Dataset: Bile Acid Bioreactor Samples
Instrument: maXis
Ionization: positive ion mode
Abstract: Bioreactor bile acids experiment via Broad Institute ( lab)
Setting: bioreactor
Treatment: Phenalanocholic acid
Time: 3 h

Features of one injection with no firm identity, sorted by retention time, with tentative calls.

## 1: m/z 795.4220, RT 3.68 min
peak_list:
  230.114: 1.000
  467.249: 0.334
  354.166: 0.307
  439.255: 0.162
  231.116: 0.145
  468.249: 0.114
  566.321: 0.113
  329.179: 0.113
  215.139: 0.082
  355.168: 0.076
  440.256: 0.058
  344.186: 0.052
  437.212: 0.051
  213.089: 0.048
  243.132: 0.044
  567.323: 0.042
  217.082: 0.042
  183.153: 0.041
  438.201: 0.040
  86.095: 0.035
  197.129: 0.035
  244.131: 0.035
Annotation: C36H59N8O12+; most likely C36H58N8O12 as [M+H]+. No structure assigned. (p = 0.76).
Ranked candidates for C36H58N8O12 [M+H]+: CCC(C)C(NC(=O)C(CCC(=O)O)NC(=O)C(CC(C)C)NC(=O)C1CCC(=O)N1)C(=O)NC(C(=O)N1CCCC1C(=O)NC(CC(N)=O)C(=O)O)C(C)C (in silico), p=8%; CCC(C)C(NC(=O)C1CCC(=O)N1)C(=O)NC(CCC(=O)O)C(=O)NC(C(=O)NC(C(=O)N1CCCC1C(=O)NC(CC(N)=O)C(=O)O)C(C)C)C(C)CC (in silico), p=3%; other, p=89%

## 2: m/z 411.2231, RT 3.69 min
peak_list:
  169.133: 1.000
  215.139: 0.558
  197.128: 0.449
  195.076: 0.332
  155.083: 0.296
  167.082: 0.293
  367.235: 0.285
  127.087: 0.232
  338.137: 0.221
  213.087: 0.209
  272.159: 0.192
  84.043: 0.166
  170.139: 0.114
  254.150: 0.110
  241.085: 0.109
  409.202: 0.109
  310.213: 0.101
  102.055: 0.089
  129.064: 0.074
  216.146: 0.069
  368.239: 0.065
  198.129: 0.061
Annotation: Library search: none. Tentative formulas, best first: C19H31N4O6+ 0.09. Losses from the precursor: CO2 to 367.235. By mass alone: 102.055 C4H8NO2+.

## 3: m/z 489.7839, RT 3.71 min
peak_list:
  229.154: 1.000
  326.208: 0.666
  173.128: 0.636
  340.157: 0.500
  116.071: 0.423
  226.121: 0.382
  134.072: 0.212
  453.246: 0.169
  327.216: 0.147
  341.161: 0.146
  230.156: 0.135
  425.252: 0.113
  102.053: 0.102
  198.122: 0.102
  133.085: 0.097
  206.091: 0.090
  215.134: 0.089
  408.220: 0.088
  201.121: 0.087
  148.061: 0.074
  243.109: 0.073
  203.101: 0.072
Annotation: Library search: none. Formula: undetermined. By mass alone: 116.071 C5H10NO2+.

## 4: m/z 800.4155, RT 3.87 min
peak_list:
  344.181: 1.000
  588.300: 0.443
  391.195: 0.376
  213.122: 0.291
  195.114: 0.174  # C10H15N2O2+
  345.186: 0.159
  245.126: 0.144
  310.177: 0.117
  227.104: 0.110
  217.132: 0.107
  589.311: 0.096
  230.114: 0.091
  343.194: 0.088
  457.245: 0.087
  602.326: 0.072
  587.308: 0.067
  114.094: 0.065
  226.126: 0.065
  326.208: 0.061
  491.256: 0.060
  440.250: 0.059
  471.219: 0.057
Annotation: C39H58N7O11+; most likely C39H57N7O11 as [M+H]+. No structure assigned. Class: Carboxylic acids and derivatives. A better scan would help confirm this. (p = 0.86)

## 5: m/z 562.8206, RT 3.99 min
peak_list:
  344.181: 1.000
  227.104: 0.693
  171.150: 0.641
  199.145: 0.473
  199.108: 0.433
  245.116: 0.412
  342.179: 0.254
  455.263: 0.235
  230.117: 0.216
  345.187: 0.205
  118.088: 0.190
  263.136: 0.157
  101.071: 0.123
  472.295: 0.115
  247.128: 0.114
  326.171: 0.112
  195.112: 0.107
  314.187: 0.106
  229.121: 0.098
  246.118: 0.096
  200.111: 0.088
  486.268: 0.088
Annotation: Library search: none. Formula: undetermined. By mass alone: 118.088 C5H12NO2+, 101.071 C4H9N2O+.

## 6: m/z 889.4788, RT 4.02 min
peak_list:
  383.229: 1.000
  627.352: 0.437
  889.480: 0.342  # C46H65N8O10+ precursor
  384.230: 0.245
  229.154: 0.156
  628.353: 0.151
  263.142: 0.091
  360.192: 0.084
  507.262: 0.064
  217.135: 0.055  # C13H17N2O+
  245.130: 0.054
  286.178: 0.043
  399.202: 0.041
  428.216: 0.038
  385.232: 0.038
  790.418: 0.038
  629.368: 0.035
  244.129: 0.032
  661.339: 0.029
  530.299: 0.029
  344.204: 0.027
  264.144: 0.026
Annotation: Tentatively CCC(C)C(NC(=O)C1CCCN1C(=O)CNC(=O)C1CCCN1C(=O)C(Cc1ccccc1)NC(=O)C1CCCN1C(=O)C(Cc1ccc(O)cc1)NC(=O)C(N)C(C)C)C(=O)O or a related isomer (C46H64N8O10, [M+H]+). Class: Carboxylic acids and derivatives. (p = 0.51).
Ranked candidates for C46H64N8O10 [M+H]+: CCC(C)C(NC(=O)C1CCCN1C(=O)CNC(=O)C1CCCN1C(=O)C(Cc1ccccc1)NC(=O)C1CCCN1C(=O)C(Cc1ccc(O)cc1)NC(=O)C(N)C(C)C)C(=O)O, p=38%; other, p=62%

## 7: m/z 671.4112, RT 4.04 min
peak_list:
  473.276: 1.000
  474.279: 0.309
  376.222: 0.274
  263.140: 0.156
  245.128: 0.094  # C14H17N2O2+
  377.224: 0.088
  279.171: 0.084  # C15H23N2O3+
  360.195: 0.072
  217.133: 0.070  # C13H17N2O+
  120.079: 0.065  # C8H10N+
  342.184: 0.060
  126.057: 0.058
  310.212: 0.056
  475.278: 0.051  # C26H39N2O6+ (C9H16N4O lost)
  197.131: 0.050  # C15H17+
  229.155: 0.047  # C11H21N2O3+
  171.149: 0.043  # C9H19N2O+
  195.112: 0.040
  246.135: 0.039
  244.127: 0.039
  169.130: 0.038
  199.145: 0.036
Annotation: Tentatively CC(C)CC(NC(=O)C(Cc1ccccc1)NC(=O)C1CCCN1C(=O)C1CCCN1C(=O)C(NC(=O)C(N)C(C)C)C(C)C)C(=O)O or a related isomer (C35H54N6O7, [M+H]+). Class: Polypeptides. (p = 0.57).
Ranked candidates for C35H54N6O7 [M+H]+: CC(C)CC(NC(=O)C(Cc1ccccc1)NC(=O)C1CCCN1C(=O)C1CCCN1C(=O)C(NC(=O)C(N)C(C)C)C(C)C)C(=O)O, p=57%; CCC(C)C(NC(=O)C(Cc1ccccc1)NC(=O)C1CCCN1C(=O)C1CCCN1C(=O)C(NC(=O)C(N)C(C)C)C(C)C)C(=O)O (in silico), p=5%; other, p=38%

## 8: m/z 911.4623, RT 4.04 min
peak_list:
  911.460: 1.000  # C46H64N8NaO10+ precursor
  230.110: 0.078
  229.159: 0.074  # C16H21O+
  197.135: 0.058
  637.378: 0.052
  244.139: 0.050
  231.105: 0.049
  109.029: 0.048  # C6H5O2+
  86.091: 0.045
  909.014: 0.043
  217.132: 0.040
  146.031: 0.039
  384.244: 0.039
  441.233: 0.039
  187.110: 0.038
  475.166: 0.036
  183.150: 0.035  # C10H19N2O+
  908.495: 0.035
  859.263: 0.035
  798.370: 0.034
Annotation: Tentatively CCC(C)C(NC(=O)C1CCCN1C(=O)CNC(=O)C1CCCN1C(=O)C(Cc1ccccc1)NC(=O)C1CCCN1C(=O)C(Cc1ccc(O)cc1)NC(=O)C(N)C(C)C)C(=O)O or a related isomer (C46H64N8O10, [M+Na]+). Class: Carboxylic acids and derivatives. Another ion of the same compound would help confirm this. (p = 0.51)
